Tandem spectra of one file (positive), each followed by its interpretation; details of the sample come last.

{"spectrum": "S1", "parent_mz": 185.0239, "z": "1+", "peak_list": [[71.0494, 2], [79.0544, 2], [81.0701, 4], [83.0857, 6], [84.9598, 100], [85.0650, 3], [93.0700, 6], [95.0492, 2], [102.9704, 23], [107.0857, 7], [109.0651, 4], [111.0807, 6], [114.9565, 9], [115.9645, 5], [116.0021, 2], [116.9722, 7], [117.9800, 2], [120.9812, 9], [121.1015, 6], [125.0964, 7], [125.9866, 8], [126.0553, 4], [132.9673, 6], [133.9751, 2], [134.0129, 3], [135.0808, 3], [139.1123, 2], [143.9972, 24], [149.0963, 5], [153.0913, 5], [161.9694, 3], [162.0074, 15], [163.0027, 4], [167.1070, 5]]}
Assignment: Reads as inorganic or metal-containing ion. A better scan would help confirm this. (p = 0.78). It comes off at 2.3 min.

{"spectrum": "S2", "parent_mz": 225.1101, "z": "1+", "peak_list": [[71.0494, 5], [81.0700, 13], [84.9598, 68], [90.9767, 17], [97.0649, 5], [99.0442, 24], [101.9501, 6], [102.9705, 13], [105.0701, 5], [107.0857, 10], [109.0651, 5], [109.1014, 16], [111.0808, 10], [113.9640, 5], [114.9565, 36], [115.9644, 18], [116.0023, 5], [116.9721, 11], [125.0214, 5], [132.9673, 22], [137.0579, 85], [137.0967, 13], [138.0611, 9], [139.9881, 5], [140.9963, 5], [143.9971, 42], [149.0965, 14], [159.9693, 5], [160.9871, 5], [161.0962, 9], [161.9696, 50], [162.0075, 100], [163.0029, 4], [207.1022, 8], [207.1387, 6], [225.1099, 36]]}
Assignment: Tentative composition C10H18NaO4+. The call may need more than this one scan. Some main peaks are unassigned, so the spectrum may be mixed. It comes off at 2.3 min.

{"spectrum": "S3", "parent_mz": 266.1965, "z": "1+", "peak_list": [[59.0497, 83, "C3H7O+"], [69.0422, 8], [75.1079, 11], [80.1003, 10], [97.0649, 14, "C6H9O+ loss of C6H19NO4"], [115.0150, 9], [115.0756, 100, "C6H11O2+ loss of C6H17NO3"], [120.8403, 9], [179.0684, 11], [193.0845, 13], [195.1069, 9], [231.1584, 13], [248.1654, 19], [249.1104, 17], [249.1609, 13], [263.7745, 9]]}
Assignment: Tentative composition C12H28NO5+. A better scan would help confirm this. (p = 0.77). It comes off at 2.4 min.

{"spectrum": "S4", "parent_mz": 315.0798, "z": "1+", "peak_list": [[56.0741, 2], [60.0448, 3, "C2H6NO+"], [60.0812, 3, "C3H10N+"], [80.9480, 3], [81.0700, 15, "C6H9+"], [88.0759, 3, "C4H10NO+"], [99.0806, 42, "C6H11O+"], [119.9580, 2], [135.0038, 2, "C2H3N2O5+ loss of C8H13NaO3"], [153.8603, 3], [217.8224, 2], [224.9196, 2], [232.9282, 4], [239.2035, 2], [250.9012, 3], [264.1347, 2], [268.9110, 3], [288.9938, 2], [315.0800, 100, "precursor"]]}
Assignment: Likely EDTA, O=C(O)CN(CCN(CC(=O)O)CC(=O)O)CC(=O)O (C10H16N2O8, [M+Na]+). A better scan would help confirm this. (p = 0.81). It comes off at 2.4 min.
Possible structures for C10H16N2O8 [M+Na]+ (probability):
EDTA, O=C(O)CN(CCN(CC(=O)O)CC(=O)O)CC(=O)O (0.81)
O=CC(O)N(CCN(CC(=O)O)CC(=O)O)CC(=O)O (0.04)
something else (0.15)

{"spectrum": "S5", "parent_mz": 145.1226, "z": "1+", "peak_list": [[55.0547, 4], [57.0704, 80, "C4H9+ loss of C4H8O2"], [71.0495, 4, "C4H7O+ loss of C4H10O"], [72.0812, 3], [73.0651, 5, "C4H9O+ loss of C4H8O"], [81.0145, 15], [84.9598, 13], [85.0286, 4], [85.9633, 2], [89.0598, 100], [90.0197, 11], [90.0631, 4], [99.0442, 12], [100.0758, 5], [100.1121, 8], [118.0655, 8], [121.9664, 3], [122.0195, 33], [127.0393, 4]]}
Assignment: Likely formula C8H16O2 ([M+H]+, ion C8H17O2+). (p = 0.86). It comes off at 2.5 min.

{"spectrum": "S6", "parent_mz": 498.4007, "z": "1+", "peak_list": [[100.1121, 26], [128.0707, 3], [139.0870, 2], [140.0688, 3], [182.1546, 7, "C11H20NO+"], [209.1652, 32], [210.1492, 23, "C12H20NO2+"], [226.1918, 10], [228.1592, 3], [326.2812, 4], [336.2282, 4], [435.3334, 31, "C23H47O7+ loss of C2H9NO"], [436.3373, 10], [453.3435, 100, "C23H49O8+ loss of C2H7N"], [453.3748, 4], [454.3467, 34]]}
Assignment: Tentative composition C25H56NO8+. The call may need more than this one scan. (p = 0.69). It comes off at 2.5 min.

{"spectrum": "S7", "parent_mz": 304.2117, "z": "1+", "peak_list": [[54.9528, 5], [55.9348, 6], [69.0702, 6, "C5H9+"], [78.9105, 5], [79.0545, 6, "C6H7+"], [81.0702, 6, "C6H9+"], [83.0857, 7, "C6H11+"], [85.0285, 21, "C4H5O2+"], [90.9768, 8], [94.8898, 5], [95.0856, 100, "C7H11+"], [97.0927, 5], [98.0997, 6], [105.0338, 8, "C7H5O+ loss of C8H25NO4"], [107.0494, 8, "C7H7O+ loss of C8H23NO4"], [113.0009, 6], [113.0602, 7, "C6H9O2+ loss of C9H21NO3"], [123.0806, 22, "C8H11O+ loss of C7H19NO4"], [159.1018, 36, "C8H15O3+ loss of C7H15NO2"], [196.0710, 6], [239.9718, 11], [241.2918, 7], [247.2817, 6], [287.1496, 13], [304.2119, 13, "precursor"]]}
Assignment: Tentative composition C15H30NO5+. (p = 0.51). It comes off at 2.6 min.

{"spectrum": "S8", "parent_mz": 430.2432, "z": "1+", "peak_list": [[59.0497, 3], [81.0702, 7, "C6H9+"], [84.0810, 8, "C5H10N+ tetrahydropyridinium (piperidine type)"], [87.0442, 5, "C4H7O2+ (piece *CCC(=O)OC)"], [89.0598, 13, "C4H9O2+ (piece *CCC(=O)OC)"], [99.0441, 6, "C5H7O2+"], [102.0914, 7, "C5H12NO+"], [115.0393, 10, "C5H7O3+ (piece *C(=O)CCC(=O)OC)"], [123.1171, 30, "C9H15+"], [133.0864, 7, "C6H13O3+"], [159.0653, 29, "C7H11O4+ (piece *CCOC(=O)CCC(=O)OC)"], [160.0686, 3], [176.0921, 4], [216.1232, 100, "C10H18NO4+"], [217.1270, 11], [242.1390, 5, "C12H20NO4+ loss of C9H16O4"], [430.2440, 22, "precursor"]]}
Assignment: Likely COC(=O)CCC(=O)OCCN1C(C)(C)CC(OC(=O)CCC(=O)OC)CC1(C)C (C21H35NO8, [M+H]+). (p = 0.78). It comes off at 2.6 min.
Possible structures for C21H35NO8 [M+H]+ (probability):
COC(=O)CCC(=O)OCCN1C(C)(C)CC(OC(=O)CCC(=O)OC)CC1(C)C (0.78)
something else (0.22)

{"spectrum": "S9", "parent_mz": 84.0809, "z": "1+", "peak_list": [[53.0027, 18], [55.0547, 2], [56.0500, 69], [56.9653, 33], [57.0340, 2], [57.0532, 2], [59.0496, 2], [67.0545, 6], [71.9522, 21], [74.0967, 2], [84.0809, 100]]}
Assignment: Composition C5H10N+; not identified further. It comes off at 2.6 min.

{"spectrum": "S10", "parent_mz": 178.1229, "z": "1+", "peak_list": [[53.0270, 1], [55.0183, 1], [56.9653, 11], [58.0656, 17, "C3H8N+ loss of C8H8O"], [59.0734, 1], [73.0287, 1], [88.0216, 17], [91.0542, 8, "C7H7+ loss of C4H9NO"], [97.9914, 3], [105.0702, 1], [107.0490, 1], [108.0811, 2], [109.0650, 6, "C7H9O+ loss of C4H7N"], [109.1018, 2], [116.0021, 3], [119.0494, 42, "C8H7O+ loss of C3H9N"], [119.0859, 3, "C9H11+ loss of C2H5NO"], [129.8459, 1], [133.1016, 3, "C10H13+ loss of CH3NO"], [136.0761, 2, "C8H10NO+ loss of C3H6"], [137.0715, 1], [137.0967, 3, "C9H13O+ loss of C2H3N"], [150.0915, 2, "C9H12NO+ loss of C2H4"], [155.9750, 3], [161.0964, 2, "C11H13O+ loss of NH3"], [161.1324, 2], [162.0546, 2], [178.1230, 100, "precursor"]]}
Assignment: Tentative composition C11H16NO+. (p = 0.71). It comes off at 2.7 min.
Possible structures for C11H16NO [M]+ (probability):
trimethyl(phenacyl)azanium, C[N+](C)(C)CC(=O)c1ccccc1 (0.10)
(2-formylphenyl)methyl-trimethylazanium, C[N+](C)(C)Cc1ccccc1C=O (0.07)
(3-formylphenyl)methyl-trimethylazanium, C[N+](C)(C)Cc1cccc(C=O)c1 (0.06)
(4-formylphenyl)methyl-trimethylazanium, C[N+](C)(C)Cc1ccc(C=O)cc1 (0.05)
something else (0.72)

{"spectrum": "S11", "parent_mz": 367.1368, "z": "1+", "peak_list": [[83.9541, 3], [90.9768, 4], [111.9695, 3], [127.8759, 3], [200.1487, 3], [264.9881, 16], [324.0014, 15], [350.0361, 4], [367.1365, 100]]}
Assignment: Tentative composition C16H24NaO8+. This ion alone may not settle the call. It comes off at 2.7 min.

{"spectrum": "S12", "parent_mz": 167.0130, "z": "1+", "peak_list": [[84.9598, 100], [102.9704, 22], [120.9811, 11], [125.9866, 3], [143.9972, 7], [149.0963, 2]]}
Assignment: Reads as inorganic or metal-containing ion. (p = 0.80). It comes off at 2.7 min.

{"spectrum": "S13", "parent_mz": 310.1136, "z": "1+", "peak_list": [[59.0496, 63, "C3H7O+"], [60.0448, 32, "C2H6NO+"], [80.9479, 9], [84.0446, 7, "C4H6NO+"], [85.0285, 16, "C4H5O2+"], [103.0391, 18, "C4H7O3+"], [112.0395, 23, "C5H6NO2+ loss of C6H14O7"], [117.0914, 8, "C6H13O2+ loss of C5H7NO7"], [121.0287, 86, "C7H5O2+ loss of C4H15NO7"], [122.0319, 8], [122.0604, 9, "C7H8NO+ loss of C4H12O8"], [126.0554, 7, "C6H8NO2+ loss of C5H12O7"], [130.0503, 30, "C5H8NO3+ loss of C6H12O6"], [136.0398, 10, "C7H6NO2+ loss of C4H14O7"], [150.0553, 8, "C8H8NO2+ loss of C3H12O7"], [151.0391, 23, "C8H7O3+ loss of C3H13NO6"], [154.0501, 9, "C7H8NO3+ loss of C4H12O6"], [166.0500, 8, "C8H8NO3+ loss of C3H12O6"], [167.0340, 78, "C8H7O4+ loss of C3H13NO5"], [172.0605, 20, "C7H10NO4+ loss of C4H10O5"], [178.0504, 10, "C9H8NO3+ loss of C2H12O6"], [179.0342, 30, "C9H7O4+ loss of C2H13NO5"], [185.0445, 8, "C8H9O5+ loss of C3H11NO4"], [186.0770, 9, "C8H12NO4+ loss of C3H8O5"], [196.0610, 30, "C9H10NO4+ loss of C2H10O5"], [197.0451, 68, "C9H9O5+ loss of C2H11NO4"], [214.0712, 18, "C9H12NO5+ loss of C2H8O4"], [215.0555, 10, "C9H11O6+ loss of C2H9NO3"], [232.0818, 24, "C9H14NO6+ loss of C2H6O3"], [246.0738, 9], [250.0920, 8, "C9H16NO7+ loss of C2H4O2"], [256.0811, 7, "C11H14NO6+ loss of 3 H2O"], [274.0922, 100, "C11H16NO7+ loss of 2 H2O"], [275.0962, 8], [292.1024, 17, "C11H18NO8+ loss of H2O"], [292.1906, 9]]}
Assignment: [M+H]+ of C11H19NO9; probably N-acetylneuraminate, CC(=O)NC1C(O)CC(O)(C(=O)O)OC1C(O)C(O)CO or a near isomer. (p = 0.83). It comes off at 2.7 min.
Possible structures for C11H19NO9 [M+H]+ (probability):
N-acetylneuraminate, CC(=O)NC1C(O)CC(O)(C(=O)O)OC1C(O)C(O)CO (0.36)
Aceneuramic acid, CC(=O)NC(C(O)CC(=O)C(=O)O)C(O)C(O)C(O)CO (0.06)
CC(=O)NC1C(O)CC(O)(C(=O)O)OC(CO)C(O)C1O (0.05)
something else (0.53)

{"spectrum": "S14", "parent_mz": 72.0810, "z": "1+", "peak_list": [[55.0547, 66, "C4H7+ loss of NH3"], [56.0500, 2], [56.0581, 3], [57.0578, 21], [72.0811, 100, "precursor"]]}
Assignment: Tentative composition C4H10N+. (p = 0.87). It comes off at 2.9 min.

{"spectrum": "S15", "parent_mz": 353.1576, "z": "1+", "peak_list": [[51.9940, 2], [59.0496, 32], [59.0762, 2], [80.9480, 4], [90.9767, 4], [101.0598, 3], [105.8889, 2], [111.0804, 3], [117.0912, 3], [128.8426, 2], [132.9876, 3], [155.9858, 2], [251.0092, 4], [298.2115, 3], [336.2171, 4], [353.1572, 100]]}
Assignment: Formula candidates: C22H25O2S+, score 0.19. Low-mass fragments fit 117.0912 C6H13O2+, 111.0804 C7H11O+, 101.0598 C5H9O2+, 59.0496 C3H7O+. It comes off at 2.9 min.

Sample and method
Organism: Mus musculus
Instrument: Q Exactive
Study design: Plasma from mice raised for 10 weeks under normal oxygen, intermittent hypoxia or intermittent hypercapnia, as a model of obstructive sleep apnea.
Material: blood plasma
Time: 10 weeks
Project: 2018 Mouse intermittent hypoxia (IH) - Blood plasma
